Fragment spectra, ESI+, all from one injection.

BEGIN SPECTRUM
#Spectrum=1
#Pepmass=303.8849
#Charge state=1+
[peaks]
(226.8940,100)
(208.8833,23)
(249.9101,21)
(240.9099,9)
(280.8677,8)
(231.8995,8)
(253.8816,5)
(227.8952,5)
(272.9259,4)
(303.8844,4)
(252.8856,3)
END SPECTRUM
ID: Reads as inorganic or metal-containing ion. (p = 0.80). RT = 12.9 min

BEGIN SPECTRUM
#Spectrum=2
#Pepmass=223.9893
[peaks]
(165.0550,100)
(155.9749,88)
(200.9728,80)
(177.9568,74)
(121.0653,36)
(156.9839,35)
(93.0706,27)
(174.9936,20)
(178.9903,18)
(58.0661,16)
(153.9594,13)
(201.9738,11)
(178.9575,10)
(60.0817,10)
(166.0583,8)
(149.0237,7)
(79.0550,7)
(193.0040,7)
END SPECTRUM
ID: Reads as inorganic or metal-containing ion. This scan alone may not settle the call. (p = 0.78). RT = 12.8 min

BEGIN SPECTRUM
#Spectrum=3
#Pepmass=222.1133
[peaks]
(222.1129,100) (C12H16NO3+ precursor)
(178.1231,70) (C11H16NO+ (loss of CO2))
(119.0496,52) (C8H7O+)
(58.0661,32) (C3H8N+)
(157.9348,30)
(149.0237,19) (C8H5O3+ (loss of C4H11N))
(163.0393,16) (C9H7O3+ (loss of C3H9N))
(139.9244,15)
(180.9506,14)
(198.9782,12)
(153.9806,11)
(179.1266,8)
(216.9372,8)
(174.9853,8)
(175.9624,8)
(198.0015,8)
(175.9450,7)
(91.0549,6) (C7H7+)
END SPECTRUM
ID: Best ion formula, uncertain: C12H16NO3+. (p = 0.78). RT = 12.8 min

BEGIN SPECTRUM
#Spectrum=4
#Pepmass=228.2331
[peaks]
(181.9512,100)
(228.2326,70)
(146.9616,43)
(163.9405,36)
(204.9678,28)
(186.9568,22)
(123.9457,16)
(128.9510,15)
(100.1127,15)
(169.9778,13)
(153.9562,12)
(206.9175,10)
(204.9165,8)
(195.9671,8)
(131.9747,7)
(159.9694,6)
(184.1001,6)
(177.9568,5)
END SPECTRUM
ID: Best ion formula, uncertain: C14H30NO+. The call may need more than this one scan. Some main peaks are unassigned, so the spectrum may be mixed. RT = 12.9 min

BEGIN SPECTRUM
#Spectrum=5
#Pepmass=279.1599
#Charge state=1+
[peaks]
(149.0237,100) (C8H5O3+)
(237.9088,21)
(226.9281,15)
(57.0708,13) (C4H9+)
(84.9604,12)
(255.8771,11)
(254.9226,10)
(255.9198,9)
(150.0272,9)
(244.9384,8)
(249.9444,8)
(260.9247,7)
(273.8854,6)
(228.9268,6)
(128.0198,6)
(256.9187,5)
(210.9223,5)
(227.8801,4)
END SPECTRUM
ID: C16H23O4+; most likely C16H22O4 as [M+H]+. No structure assigned. (p = 0.83). RT = 12.7 min.
Candidates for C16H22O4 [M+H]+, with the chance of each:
  Octyl hydrogen phthalate, CCCCCCCCOC(=O)c1ccccc1C(=O)O 10%
  Dibutyl phthalate, CCCCOC(=O)c1ccccc1C(=O)OCCCC 5%
  Diisobutyl phthalate, CC(C)COC(=O)c1ccccc1C(=O)OCC(C)C 5%
  not listed 80%

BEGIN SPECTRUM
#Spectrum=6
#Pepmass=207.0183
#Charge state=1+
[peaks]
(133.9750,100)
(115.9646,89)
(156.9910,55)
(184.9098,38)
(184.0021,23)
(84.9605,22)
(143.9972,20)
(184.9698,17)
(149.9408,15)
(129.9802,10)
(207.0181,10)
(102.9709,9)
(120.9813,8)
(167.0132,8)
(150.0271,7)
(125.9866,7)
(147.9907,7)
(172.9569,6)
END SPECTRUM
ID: Reads as inorganic or metal-containing ion. (p = 0.80). RT = 12.8 min

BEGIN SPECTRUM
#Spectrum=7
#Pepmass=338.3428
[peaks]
(84.9605,100)
(83.0863,66) (C6H11+)
(97.1018,62) (C7H13+)
(291.8524,58)
(95.0862,45) (C7H11+)
(69.0708,41) (C5H9+)
(273.8421,40)
(120.9813,39)
(121.1018,38) (C9H13+)
(111.1174,36) (C8H15+)
(81.0708,35) (C6H9+)
(102.9710,32)
(109.1017,32) (C8H13+)
(149.1329,30) (C11H17+)
(71.0864,29) (C5H11+)
(135.1174,29) (C10H15+)
(57.0708,28) (C4H9+)
(338.3437,24) (C22H44NO+ precursor)
END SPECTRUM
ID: Best ion formula, uncertain: C22H44NO+. (p = 0.86). RT = 12.7 min

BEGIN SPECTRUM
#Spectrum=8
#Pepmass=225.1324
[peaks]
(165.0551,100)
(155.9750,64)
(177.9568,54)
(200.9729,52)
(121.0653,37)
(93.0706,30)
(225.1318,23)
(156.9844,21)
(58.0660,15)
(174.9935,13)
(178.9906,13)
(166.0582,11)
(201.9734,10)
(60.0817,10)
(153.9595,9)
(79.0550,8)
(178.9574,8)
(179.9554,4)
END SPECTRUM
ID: Best ion formula, uncertain: C12H18NO3+. The selected precursor is its M+1 isotope peak. RT = 12.8 min

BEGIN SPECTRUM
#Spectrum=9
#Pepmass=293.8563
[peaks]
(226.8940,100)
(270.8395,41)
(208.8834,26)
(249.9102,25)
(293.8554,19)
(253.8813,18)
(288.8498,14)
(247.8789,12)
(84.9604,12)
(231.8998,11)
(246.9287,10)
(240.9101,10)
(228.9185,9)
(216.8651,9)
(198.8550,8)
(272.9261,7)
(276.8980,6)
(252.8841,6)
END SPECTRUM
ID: Reads as inorganic or metal-containing ion. (p = 0.80). RT = 12.8 min

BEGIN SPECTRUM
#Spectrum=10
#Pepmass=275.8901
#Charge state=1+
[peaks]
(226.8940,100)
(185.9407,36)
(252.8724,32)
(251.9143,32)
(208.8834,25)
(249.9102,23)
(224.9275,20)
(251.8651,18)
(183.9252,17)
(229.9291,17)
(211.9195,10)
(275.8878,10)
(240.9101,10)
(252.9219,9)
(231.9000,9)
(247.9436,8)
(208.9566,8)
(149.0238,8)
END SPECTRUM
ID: Reads as inorganic or metal-containing ion. (p = 0.80). RT = 12.8 min

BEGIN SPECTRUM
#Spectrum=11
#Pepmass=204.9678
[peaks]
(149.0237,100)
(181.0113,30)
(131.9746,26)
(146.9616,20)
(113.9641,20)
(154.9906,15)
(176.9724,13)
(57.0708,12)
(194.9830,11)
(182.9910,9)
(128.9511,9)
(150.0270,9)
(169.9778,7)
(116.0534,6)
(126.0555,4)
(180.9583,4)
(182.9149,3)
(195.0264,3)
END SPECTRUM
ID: Reads as inorganic or metal-containing ion. (p = 0.80). RT = 12.8 min

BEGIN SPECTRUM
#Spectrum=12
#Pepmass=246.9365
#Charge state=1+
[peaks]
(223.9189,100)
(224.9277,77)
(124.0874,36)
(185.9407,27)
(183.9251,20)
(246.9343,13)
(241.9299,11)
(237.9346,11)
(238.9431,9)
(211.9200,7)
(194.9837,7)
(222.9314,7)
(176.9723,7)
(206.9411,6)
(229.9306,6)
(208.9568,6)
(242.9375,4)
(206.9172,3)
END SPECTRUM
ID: Reads as inorganic or metal-containing ion. (p = 0.80). RT = 12.8 min

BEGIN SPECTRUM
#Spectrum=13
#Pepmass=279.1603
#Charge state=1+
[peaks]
(149.0236,100) (C8H5O3+)
(57.0708,12) (C4H9+)
(237.9090,11)
(150.0271,8)
(255.8786,6)
(251.9150,5)
(84.9603,4)
(255.9206,4)
(213.9218,3)
(273.8860,3)
END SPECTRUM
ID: C16H23O4+; most likely C16H22O4 as [M+H]+. No structure assigned. Class: Benzene and substituted derivatives. (p = 0.89). RT = 12.9 min.
Candidates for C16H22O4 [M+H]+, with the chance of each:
  Dibutyl phthalate, CCCCOC(=O)c1ccccc1C(=O)OCCCC 20%
  Diisobutyl phthalate, CC(C)COC(=O)c1ccccc1C(=O)OCC(C)C 11%
  Octyl hydrogen phthalate, CCCCCCCCOC(=O)c1ccccc1C(=O)O 5%
  not listed 64%

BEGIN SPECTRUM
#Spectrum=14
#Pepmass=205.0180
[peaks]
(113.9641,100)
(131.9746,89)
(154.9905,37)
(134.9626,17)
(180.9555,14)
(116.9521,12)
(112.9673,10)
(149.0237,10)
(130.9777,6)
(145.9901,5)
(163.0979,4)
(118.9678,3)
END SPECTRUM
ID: Reads as inorganic or metal-containing ion. (p = 0.80). RT = 12.7 min

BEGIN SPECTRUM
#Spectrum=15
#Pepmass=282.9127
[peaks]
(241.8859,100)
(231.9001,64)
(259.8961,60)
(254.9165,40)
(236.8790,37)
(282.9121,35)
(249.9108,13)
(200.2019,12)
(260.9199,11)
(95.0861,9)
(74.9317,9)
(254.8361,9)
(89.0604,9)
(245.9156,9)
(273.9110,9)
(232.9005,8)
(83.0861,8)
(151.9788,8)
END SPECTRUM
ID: Reads as inorganic or metal-containing ion. (p = 0.80). RT = 12.8 min

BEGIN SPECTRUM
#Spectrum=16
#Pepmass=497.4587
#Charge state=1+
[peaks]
(71.0864,100) (C5H11+)
(85.1019,95) (C6H13+)
(57.0708,80) (C4H9+)
(129.0550,75) (C6H9O3+)
(147.0655,54) (C6H11O4+)
(101.0603,45) (C5H9O2+)
(111.0446,33) (C6H7O2+)
(99.1175,17) (C7H15+)
(113.1328,8) (C8H17+)
(86.1053,3)
(184.0734,3)
END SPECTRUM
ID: Best ion formula, uncertain: C31H61O4+. Class: Fatty Acyls. This scan alone may not settle the call. (p = 0.85). RT = 12.9 min

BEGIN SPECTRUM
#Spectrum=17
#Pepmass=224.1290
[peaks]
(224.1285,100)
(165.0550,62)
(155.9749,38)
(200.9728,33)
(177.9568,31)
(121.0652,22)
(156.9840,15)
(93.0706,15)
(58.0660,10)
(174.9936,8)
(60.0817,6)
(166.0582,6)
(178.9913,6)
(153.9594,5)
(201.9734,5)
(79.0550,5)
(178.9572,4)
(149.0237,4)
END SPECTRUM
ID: Best ion formula, uncertain: C12H18NO3+. RT = 12.8 min

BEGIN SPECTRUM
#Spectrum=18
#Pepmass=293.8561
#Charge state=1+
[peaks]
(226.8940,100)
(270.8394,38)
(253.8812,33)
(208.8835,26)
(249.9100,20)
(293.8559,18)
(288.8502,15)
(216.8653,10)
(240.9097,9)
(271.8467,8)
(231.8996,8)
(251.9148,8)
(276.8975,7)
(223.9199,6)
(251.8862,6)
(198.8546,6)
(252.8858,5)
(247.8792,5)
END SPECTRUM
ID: Reads as inorganic or metal-containing ion. (p = 0.80). RT = 13.0 min

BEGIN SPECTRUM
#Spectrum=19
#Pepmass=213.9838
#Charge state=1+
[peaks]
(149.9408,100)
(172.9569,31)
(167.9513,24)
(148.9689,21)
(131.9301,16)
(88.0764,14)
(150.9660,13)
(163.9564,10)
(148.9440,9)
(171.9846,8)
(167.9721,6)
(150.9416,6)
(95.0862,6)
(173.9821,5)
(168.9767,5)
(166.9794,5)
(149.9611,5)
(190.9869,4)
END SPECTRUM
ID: Reads as inorganic or metal-containing ion. (p = 0.80). RT = 12.9 min

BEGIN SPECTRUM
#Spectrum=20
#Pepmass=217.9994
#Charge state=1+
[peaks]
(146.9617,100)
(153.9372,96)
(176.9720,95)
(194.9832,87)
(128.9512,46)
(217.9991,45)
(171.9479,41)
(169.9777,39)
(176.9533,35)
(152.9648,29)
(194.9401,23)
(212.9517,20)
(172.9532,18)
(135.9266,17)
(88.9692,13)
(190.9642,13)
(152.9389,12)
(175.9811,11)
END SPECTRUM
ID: Reads as inorganic or metal-containing ion. (p = 0.80). RT = 12.8 min

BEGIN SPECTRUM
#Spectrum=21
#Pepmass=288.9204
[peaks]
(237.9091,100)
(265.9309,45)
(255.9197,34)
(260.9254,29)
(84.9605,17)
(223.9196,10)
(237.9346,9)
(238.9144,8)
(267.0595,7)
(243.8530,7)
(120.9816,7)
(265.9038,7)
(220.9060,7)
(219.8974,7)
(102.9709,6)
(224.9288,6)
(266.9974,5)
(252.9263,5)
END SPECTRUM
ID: Reads as inorganic or metal-containing ion. (p = 0.80). RT = 12.9 min

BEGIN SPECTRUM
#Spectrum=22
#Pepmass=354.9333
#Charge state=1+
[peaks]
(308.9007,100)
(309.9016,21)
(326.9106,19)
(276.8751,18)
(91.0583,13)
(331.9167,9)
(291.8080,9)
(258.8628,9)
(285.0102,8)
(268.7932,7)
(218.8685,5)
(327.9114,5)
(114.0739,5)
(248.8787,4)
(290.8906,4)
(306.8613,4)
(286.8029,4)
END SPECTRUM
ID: Reads as inorganic or metal-containing ion. (p = 0.80). RT = 12.9 min

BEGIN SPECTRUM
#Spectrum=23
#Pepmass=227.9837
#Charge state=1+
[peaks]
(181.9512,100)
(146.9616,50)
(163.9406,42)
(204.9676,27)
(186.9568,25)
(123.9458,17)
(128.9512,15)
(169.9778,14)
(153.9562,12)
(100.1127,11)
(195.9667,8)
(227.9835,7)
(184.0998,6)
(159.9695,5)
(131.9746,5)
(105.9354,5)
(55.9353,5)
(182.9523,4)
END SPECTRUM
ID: Reads as inorganic or metal-containing ion. (p = 0.80). RT = 12.9 min

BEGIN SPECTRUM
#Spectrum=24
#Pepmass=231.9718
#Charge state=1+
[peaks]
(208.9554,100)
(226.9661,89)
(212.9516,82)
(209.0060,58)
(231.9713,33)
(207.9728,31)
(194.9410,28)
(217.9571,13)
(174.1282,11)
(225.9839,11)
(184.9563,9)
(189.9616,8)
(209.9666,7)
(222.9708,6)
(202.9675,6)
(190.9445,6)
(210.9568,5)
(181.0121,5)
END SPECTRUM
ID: Reads as inorganic or metal-containing ion. (p = 0.80). RT = 12.9 min

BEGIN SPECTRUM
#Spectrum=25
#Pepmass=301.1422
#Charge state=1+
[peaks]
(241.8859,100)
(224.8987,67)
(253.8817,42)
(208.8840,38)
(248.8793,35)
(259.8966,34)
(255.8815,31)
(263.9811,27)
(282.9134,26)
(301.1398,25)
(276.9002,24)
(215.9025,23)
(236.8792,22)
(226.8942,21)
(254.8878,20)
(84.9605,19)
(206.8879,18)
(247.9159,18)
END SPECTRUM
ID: Best ion formula, uncertain: C16H22NaO4+. This ion alone may not settle the call. Some main peaks are unassigned, so the spectrum may be mixed. RT = 12.8 min

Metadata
Species: Mus musculus
Acquired on: Q Exactive Plus
Study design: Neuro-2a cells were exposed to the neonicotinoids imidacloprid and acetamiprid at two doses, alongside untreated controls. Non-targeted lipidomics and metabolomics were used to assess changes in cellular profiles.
Strain: Neuro-2a
Material: cells
Treatment: acetamiprid
Project: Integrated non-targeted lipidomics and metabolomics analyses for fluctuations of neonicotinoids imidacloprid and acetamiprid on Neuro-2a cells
